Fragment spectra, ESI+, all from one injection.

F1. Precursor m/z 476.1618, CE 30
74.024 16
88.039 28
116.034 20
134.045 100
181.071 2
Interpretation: Small ions: 116.034 C4H6NO3+, 88.039 C3H6NO2+, 74.024 C2H4NO2+. RT 562 s.

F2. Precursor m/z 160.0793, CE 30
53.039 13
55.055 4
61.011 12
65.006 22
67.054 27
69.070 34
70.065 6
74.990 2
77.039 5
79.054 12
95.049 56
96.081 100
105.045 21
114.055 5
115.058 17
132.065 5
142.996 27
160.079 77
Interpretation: [M+H]+ of C7H13NOS; best candidate, uncertain: 6-methylsulfinylhexanenitrile, C[S+]([O-])CCCCCC#N. (p = 0.52). RT 562 s.
Chance of each structure for C7H13NOS [M+H]+: 6-methylsulfinylhexanenitrile, C[S+]([O-])CCCCCC#N (0.52) | 6-(methylthio)hexanenitrile oxide, CSCCCCCC#[N+][O-] (0.07) | none of these (0.41)
Peaks: 160.079 = C7H14NOS+ (precursor) | 115.058 = C6H11S+ loss of CH3NO | 96.081 = C6H10N+ loss of CH4OS | 95.049 = C6H7O+ loss of CH7NS | 79.054 = C6H7+ loss of CH7NOS | 77.039 = C6H5+ loss of CH9NOS | 70.065 = C4H8N+ loss of C3H6OS | 69.070 = C5H9+ loss of C2H5NOS | 67.054 = C5H7+ loss of C2H7NOS | 65.006 = CH5OS+ loss of C6H9N | 61.011 = C2H5S+ loss of C5H9NO | 53.039 = C4H5+

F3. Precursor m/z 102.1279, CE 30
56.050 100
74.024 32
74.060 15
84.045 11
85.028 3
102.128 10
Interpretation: The ion is C6H16N+. The spectrum may be mixed. RT 562 s.

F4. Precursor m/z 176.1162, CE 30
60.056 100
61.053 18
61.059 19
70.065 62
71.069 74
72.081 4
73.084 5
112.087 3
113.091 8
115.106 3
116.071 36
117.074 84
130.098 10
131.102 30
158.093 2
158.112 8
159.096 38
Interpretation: Small ions: 130.098 C5H12N3O+, 116.071 C5H10NO2+, 70.065 C4H8N+. Commonly read as 70.065 (proline immonium), though other structures fit. The spectrum may be mixed. RT 564 s.

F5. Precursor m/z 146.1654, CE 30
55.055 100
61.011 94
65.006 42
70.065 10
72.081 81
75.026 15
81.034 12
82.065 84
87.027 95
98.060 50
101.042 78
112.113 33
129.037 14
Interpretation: Likely spermidine, NCCCCNCCCN or a close isomer (C7H19N3, [M+H]+). Some main peaks are unassigned, so the spectrum may be mixed. The spectrum may be mixed. RT 564 s.

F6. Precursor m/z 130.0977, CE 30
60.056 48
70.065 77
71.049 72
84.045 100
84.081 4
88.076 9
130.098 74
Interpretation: The ion is C5H12N3O+. This scan alone may not settle the call. (p = 0.96). RT 565 s.
Peaks: 130.098 = C5H12N3O+ (precursor) | 88.076 = C4H10NO+ loss of CH2N2 | 84.045 = C4H6NO+ loss of CH6N2 | 71.049 = C4H7O+ loss of CH5N3 | 70.065 = C4H8N+ loss of CH4N2O

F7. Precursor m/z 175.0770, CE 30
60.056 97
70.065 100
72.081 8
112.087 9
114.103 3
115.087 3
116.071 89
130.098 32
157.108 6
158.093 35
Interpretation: Small ions: 130.098 C5H12N3O+, 112.087 C5H10N3+. The spectrum may be mixed. RT 565 s.

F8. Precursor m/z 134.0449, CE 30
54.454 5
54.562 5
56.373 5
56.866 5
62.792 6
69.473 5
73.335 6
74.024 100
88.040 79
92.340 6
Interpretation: C4H8NO4+; most likely C4H7NO4 as [M+H]+. No structure assigned. Likely class: Carboxylic acids and derivatives. (p = 0.81). RT 565 s.
Chance of each structure for C4H7NO4 [M+H]+: Aspartic acid, NC(CC(=O)O)C(=O)O (0.22) | none of these (0.78)
Peaks: 88.040 = C3H6NO2+ loss of CH2O2 | 74.024 = C2H4NO2+ loss of C2H4O2

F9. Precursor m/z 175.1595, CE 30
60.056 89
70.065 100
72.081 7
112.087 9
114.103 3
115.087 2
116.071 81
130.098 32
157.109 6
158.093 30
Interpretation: No annotation. The spectrum may be mixed. RT 565 s.

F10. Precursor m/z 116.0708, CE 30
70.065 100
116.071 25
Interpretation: C5H10NO2+; most likely C5H9NO2 as [M+H]+. No structure assigned. Likely class: Carboxylic acids and derivatives. This scan alone may not settle the call. (p = 0.77). RT 565 s.
Chance of each structure for C5H9NO2 [M+H]+: Proline, O=C(O)C1CCCN1 (0.32) | Allylglycine, C=CCC(N)C(=O)O (0.06) | none of these (0.62)
Peaks: 116.071 = C5H10NO2+ (precursor) | 70.065 = C4H8N+ loss of CH2O2

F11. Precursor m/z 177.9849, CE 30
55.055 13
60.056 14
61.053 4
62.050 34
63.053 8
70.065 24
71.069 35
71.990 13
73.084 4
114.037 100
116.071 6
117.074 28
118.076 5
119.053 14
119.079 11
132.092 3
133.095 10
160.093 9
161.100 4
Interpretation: No confident match or formula. The spectrum may be mixed. RT 565 s.

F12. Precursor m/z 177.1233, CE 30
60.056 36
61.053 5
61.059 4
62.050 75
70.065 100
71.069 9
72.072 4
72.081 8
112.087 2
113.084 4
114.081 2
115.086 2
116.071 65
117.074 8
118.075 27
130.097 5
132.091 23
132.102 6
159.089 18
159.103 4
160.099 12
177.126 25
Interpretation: Small ions: 132.102 C6H14NO2+, 116.071 C5H10NO2+, 72.081 C4H10N+, 70.065 C4H8N+. Commonly read as 70.065 (proline immonium), though other structures fit. The spectrum may be mixed. RT 565 s.

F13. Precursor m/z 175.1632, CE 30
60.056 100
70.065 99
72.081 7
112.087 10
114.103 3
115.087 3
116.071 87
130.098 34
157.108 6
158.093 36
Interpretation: Not annotated. The spectrum may be mixed. RT 566 s.

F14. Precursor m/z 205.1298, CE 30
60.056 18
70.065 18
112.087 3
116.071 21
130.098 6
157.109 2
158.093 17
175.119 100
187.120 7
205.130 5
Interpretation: [M+H]+ of C7H16N4O3; best candidate, uncertain: NC(N)=NCCCC(NCO)C(=O)O. Likely class: Carboxylic acids and derivatives. (p = 0.68). RT 566 s.
Chance of each structure for C7H16N4O3 [M+H]+: NC(N)=NCCCC(NCO)C(=O)O (0.68) | NC(=NCO)NCCCC(N)C(=O)O (0.06) | none of these (0.26)
Peaks: 205.130 = C7H17N4O3+ (precursor) | 187.120 = C7H15N4O2+ loss of H2O | 175.119 = C6H15N4O2+ loss of CH2O | 158.093 = C6H12N3O2+ loss of CH5NO | 130.098 = C5H12N3O+ loss of C2H5NO2 | 116.071 = C5H10NO2+ loss of C2H7N3O | 70.065 = C4H8N+

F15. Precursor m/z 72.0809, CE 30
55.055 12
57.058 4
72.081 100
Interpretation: The ion is C4H10N+. (p = 1.00). RT 566 s.
Peaks: 72.081 = C4H10N+ (precursor) | 55.055 = C4H7+ loss of NH3

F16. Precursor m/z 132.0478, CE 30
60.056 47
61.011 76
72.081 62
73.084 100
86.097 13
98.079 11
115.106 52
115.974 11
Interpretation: Ion formula probably C5H10NOS+. RT 567 s.

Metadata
Sample origin: Arabidopsis thaliana
MS platform: Thermo Q Exactive HF hybrid Orbitrap
Material: plant tissue
Method: HILIC amide, positive mode
Dataset: Arabidopsis Nit1 knockout metabolomics
